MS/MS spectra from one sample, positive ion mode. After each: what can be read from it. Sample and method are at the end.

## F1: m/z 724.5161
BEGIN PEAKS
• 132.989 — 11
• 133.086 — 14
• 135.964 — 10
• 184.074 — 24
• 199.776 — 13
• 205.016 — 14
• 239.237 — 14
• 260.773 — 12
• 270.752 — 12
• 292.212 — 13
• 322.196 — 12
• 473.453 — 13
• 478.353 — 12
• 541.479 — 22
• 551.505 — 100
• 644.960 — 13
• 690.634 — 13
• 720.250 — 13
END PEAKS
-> Best ion formula, uncertain: C37H75NO10P+. A better scan would help confirm this. RT 17.5 min.
Annotated peaks: 184.074 C5H15NO4P+ | 541.479 C33H66O3P+ | 551.505 C35H67O4+

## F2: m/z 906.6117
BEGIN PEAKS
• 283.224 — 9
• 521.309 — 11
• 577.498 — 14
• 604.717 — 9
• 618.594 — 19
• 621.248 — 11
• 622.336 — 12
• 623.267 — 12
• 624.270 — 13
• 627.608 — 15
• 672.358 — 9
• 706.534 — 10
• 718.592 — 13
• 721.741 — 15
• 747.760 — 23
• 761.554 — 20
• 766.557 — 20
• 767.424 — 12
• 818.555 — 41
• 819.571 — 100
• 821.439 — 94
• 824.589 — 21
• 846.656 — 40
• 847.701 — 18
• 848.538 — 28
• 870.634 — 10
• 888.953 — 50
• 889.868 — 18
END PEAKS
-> Best ion formula, uncertain: C47H89NO13P+. RT 17.9 min.

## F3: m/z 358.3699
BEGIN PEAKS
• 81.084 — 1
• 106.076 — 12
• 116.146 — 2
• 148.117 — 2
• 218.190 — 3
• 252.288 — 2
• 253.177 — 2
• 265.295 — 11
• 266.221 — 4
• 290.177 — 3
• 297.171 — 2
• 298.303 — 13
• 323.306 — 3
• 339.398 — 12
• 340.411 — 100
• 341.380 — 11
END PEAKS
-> Best ion formula, uncertain: C22H48NO2+. RT 16.9 min.

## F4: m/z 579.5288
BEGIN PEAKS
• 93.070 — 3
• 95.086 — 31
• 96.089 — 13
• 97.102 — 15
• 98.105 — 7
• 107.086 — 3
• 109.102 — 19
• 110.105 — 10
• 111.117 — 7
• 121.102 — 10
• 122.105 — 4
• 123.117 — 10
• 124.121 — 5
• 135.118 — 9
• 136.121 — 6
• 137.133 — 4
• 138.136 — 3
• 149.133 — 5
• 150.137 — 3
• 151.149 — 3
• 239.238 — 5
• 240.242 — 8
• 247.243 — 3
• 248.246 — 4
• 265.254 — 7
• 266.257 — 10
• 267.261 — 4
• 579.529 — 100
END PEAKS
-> Fragments with one fitting formula: 151.149 C11H19+, 149.133 C11H17+, 137.133 C10H17+, 135.118 C10H15+, 123.117 C9H15+, 121.102 C9H13+, 111.117 C8H15+, 109.102 C8H13+, 107.086 C8H11+, 97.102 C7H13+, 95.086 C7H11+, 93.070 C7H9+. RT 16.9 min.

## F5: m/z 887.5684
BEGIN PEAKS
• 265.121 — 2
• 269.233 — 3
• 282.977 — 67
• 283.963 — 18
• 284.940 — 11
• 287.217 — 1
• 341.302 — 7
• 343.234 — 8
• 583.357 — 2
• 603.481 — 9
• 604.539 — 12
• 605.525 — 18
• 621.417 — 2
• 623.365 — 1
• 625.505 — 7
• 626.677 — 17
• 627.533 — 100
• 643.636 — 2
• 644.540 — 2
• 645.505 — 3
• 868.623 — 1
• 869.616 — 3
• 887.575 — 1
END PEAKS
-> Best ion formula, uncertain: C47H84O13P+. RT 17.2 min.

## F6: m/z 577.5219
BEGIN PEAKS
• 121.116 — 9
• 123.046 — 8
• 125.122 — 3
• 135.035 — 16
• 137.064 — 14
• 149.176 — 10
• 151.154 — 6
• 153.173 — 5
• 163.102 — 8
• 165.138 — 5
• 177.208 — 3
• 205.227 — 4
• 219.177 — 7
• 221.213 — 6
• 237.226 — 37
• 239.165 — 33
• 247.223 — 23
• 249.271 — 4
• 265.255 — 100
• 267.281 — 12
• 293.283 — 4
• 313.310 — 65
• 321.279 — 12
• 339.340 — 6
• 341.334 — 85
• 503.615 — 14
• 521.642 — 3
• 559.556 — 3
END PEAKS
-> Ion formula C37H69O4+; adduct and structure open. Some main peaks are unassigned, so the spectrum may be mixed. RT 17.6 min.

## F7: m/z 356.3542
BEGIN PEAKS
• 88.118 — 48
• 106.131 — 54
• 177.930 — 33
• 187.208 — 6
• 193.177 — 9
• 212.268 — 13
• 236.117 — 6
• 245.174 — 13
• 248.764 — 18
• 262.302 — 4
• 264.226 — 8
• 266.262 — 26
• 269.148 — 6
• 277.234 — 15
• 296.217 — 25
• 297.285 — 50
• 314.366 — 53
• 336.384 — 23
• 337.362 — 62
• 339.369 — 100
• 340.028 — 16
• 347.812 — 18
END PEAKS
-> Best ion formula, uncertain: C22H46NO2+. Some main peaks are unassigned, so the spectrum may be mixed. RT 17.9 min.

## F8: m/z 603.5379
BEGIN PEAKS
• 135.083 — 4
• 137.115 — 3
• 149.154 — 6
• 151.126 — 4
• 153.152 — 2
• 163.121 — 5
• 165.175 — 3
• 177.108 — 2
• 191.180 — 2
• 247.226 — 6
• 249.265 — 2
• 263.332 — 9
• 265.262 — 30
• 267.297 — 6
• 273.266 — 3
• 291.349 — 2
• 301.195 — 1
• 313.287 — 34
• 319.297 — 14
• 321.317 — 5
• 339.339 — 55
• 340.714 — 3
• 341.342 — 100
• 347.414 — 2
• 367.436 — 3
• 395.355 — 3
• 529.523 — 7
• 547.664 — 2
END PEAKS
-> Best ion formula, uncertain: C39H71O4+. RT 17.7 min.

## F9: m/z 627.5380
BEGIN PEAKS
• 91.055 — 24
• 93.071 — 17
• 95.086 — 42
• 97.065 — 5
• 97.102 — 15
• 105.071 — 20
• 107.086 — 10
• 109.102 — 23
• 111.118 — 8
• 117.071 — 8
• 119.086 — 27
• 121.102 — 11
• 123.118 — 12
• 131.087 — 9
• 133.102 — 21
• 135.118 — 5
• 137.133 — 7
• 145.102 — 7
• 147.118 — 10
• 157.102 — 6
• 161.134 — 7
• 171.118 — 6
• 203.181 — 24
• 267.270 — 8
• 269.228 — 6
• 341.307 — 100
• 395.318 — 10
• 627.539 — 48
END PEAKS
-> Best ion formula, uncertain: C41H71O4+. RT 17.3 min.
Annotated peaks: 91.055 C7H7+ | 93.071 C7H9+ | 95.086 C7H11+ | 97.065 C6H9O+ | 97.102 C7H13+ | 105.071 C8H9+ | 107.086 C8H11+ | 109.102 C8H13+ | 111.118 C8H15+ | 117.071 C9H9+ | 119.086 C9H11+ | 121.102 C9H13+ | 123.118 C9H15+ | 131.087 C10H11+ | 133.102 C10H13+ | 135.118 C10H15+ | 137.133 C10H17+ | 145.102 C11H13+ | 147.118 C11H15+ | 157.102 C12H13+ | 161.134 C12H17+ | 171.118 C13H15+ | 203.181 C15H23+ | 267.270 C18H35O+ | 269.228 C20H29+ | 341.307 C21H41O3+ | 395.318 C24H43O4+ | 627.539 C41H71O4+ (precursor)

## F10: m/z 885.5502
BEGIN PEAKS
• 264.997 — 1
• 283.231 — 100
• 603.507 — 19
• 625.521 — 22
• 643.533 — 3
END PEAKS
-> Best ion formula, uncertain: C45H83NaO13P+. A better scan would help confirm this. Some main peaks are unassigned, so the spectrum may be mixed. RT 17.0 min.

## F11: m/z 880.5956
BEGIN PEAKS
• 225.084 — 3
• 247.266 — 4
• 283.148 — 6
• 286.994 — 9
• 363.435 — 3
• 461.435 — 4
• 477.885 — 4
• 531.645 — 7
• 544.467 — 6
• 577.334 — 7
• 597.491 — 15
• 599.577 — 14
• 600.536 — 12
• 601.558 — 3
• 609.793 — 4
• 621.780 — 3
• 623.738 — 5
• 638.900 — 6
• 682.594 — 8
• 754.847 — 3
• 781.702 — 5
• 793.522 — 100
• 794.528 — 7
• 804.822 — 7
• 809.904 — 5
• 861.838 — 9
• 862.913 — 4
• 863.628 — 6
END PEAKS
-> Best ion formula, uncertain: C45H87NO13P+. A better scan would help confirm this. RT 17.2 min.

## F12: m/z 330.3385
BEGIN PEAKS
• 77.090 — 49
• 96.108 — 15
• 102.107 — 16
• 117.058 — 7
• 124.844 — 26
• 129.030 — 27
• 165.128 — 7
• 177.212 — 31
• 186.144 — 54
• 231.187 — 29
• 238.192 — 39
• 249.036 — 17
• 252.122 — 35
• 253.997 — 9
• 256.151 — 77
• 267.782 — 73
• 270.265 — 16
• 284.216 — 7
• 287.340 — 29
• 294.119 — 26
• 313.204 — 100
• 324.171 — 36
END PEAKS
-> Best ion formula, uncertain: C20H44NO2+. A better scan would help confirm this. Some main peaks are unassigned, so the spectrum may be mixed. RT 17.9 min.

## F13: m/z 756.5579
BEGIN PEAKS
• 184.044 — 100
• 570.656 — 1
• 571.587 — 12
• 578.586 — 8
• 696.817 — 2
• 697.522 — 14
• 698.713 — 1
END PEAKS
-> Ion formula C42H79NO8P+; adduct and structure open. A better scan would help confirm this. RT 17.6 min.
Annotated peaks: 697.522 C40H74O7P+ loss of C2H5NO

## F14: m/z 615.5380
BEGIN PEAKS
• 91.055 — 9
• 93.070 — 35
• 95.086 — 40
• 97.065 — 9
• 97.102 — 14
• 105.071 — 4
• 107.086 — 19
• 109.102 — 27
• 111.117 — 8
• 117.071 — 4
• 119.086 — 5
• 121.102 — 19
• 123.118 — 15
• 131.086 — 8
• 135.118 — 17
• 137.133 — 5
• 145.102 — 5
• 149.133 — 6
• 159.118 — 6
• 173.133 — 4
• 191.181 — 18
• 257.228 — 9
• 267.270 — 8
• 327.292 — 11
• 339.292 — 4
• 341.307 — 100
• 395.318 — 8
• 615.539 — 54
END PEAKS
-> Best ion formula, uncertain: C40H71O4+. RT 17.8 min.
Annotated peaks: 91.055 C7H7+ | 93.070 C7H9+ | 95.086 C7H11+ | 97.065 C6H9O+ | 97.102 C7H13+ | 107.086 C8H11+ | 109.102 C8H13+ | 111.117 C8H15+ | 119.086 C9H11+ | 121.102 C9H13+ | 123.118 C9H15+ | 131.086 C10H11+ | 135.118 C10H15+ | 137.133 C10H17+ | 145.102 C11H13+ | 149.133 C11H17+ | 159.118 C12H15+ | 173.133 C13H17+ | 191.181 C14H23+ | 257.228 C19H29+ | 267.270 C18H35O+ | 327.292 C20H39O3+ | 341.307 C21H41O3+ | 395.318 C24H43O4+ | 615.539 C40H71O4+ (precursor)

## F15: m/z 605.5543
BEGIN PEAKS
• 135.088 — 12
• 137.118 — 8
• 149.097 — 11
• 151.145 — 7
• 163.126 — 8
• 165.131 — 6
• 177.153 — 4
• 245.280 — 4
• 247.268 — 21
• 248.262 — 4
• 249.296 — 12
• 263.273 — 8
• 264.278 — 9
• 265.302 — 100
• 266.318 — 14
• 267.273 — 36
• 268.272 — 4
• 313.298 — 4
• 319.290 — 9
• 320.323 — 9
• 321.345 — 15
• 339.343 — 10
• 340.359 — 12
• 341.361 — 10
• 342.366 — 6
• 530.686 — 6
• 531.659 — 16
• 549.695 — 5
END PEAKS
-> Best ion formula, uncertain: C39H73O4+. A better scan would help confirm this. Some main peaks are unassigned, so the spectrum may be mixed. RT 17.6 min.

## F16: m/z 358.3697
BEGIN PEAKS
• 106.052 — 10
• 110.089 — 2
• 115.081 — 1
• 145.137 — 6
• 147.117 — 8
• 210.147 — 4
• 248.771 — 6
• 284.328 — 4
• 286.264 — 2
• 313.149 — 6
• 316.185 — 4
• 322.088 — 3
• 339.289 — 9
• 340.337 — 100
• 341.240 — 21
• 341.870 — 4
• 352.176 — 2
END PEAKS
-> Ion formula C22H48NO2+; adduct and structure open. RT 17.6 min.

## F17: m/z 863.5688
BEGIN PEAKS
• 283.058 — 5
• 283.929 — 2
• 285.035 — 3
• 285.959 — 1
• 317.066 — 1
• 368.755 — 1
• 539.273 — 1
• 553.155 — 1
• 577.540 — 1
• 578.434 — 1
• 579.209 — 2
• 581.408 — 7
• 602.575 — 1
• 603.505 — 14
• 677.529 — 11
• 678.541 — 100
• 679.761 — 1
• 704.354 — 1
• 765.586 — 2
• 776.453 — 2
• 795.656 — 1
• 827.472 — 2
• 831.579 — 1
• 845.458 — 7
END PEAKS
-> A weak lead: PI 36:2, C45H83O13P, [M+H]+. This ion alone may not settle the call. RT 17.1 min.
Annotated peaks: 581.408 C33H57O8+ | 677.529 C41H74O5P+ | 678.541 C41H75O5P+•

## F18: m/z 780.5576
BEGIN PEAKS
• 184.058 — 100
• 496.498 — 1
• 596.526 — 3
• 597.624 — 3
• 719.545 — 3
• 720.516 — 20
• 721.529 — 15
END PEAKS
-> Best ion formula, uncertain: C44H79NO8P+. A better scan would help confirm this. RT 17.7 min.

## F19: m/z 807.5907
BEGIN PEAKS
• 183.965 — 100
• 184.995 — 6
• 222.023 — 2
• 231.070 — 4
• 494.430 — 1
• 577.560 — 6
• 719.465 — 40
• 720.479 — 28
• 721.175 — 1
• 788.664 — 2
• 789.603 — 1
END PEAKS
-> A weak lead: PC 34:2;O2, C42H80NO10P, [M+NH4]+. A better scan would help confirm this. RT 17.2 min.
Annotated peaks: 183.965 C2H3NO7P+

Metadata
Sample origin: Homo sapiens
MS platform: LTQ Orbitrap Velos
Strain: HEK293T
Treatment: viral protein S plasmid
Time: 48 h
Material: cells
Project: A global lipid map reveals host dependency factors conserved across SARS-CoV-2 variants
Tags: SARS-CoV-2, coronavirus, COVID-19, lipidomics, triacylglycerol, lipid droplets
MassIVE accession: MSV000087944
